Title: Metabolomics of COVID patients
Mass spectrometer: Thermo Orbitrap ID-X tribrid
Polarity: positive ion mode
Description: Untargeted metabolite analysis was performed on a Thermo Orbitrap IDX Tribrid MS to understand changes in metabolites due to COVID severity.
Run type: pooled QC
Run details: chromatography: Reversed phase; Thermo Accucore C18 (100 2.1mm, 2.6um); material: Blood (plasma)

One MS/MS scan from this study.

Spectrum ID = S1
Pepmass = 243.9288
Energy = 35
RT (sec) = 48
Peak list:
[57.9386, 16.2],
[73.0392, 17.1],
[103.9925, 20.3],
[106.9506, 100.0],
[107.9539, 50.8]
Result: Reads as inorganic or metal-containing ion. Estimated probability 0.65.
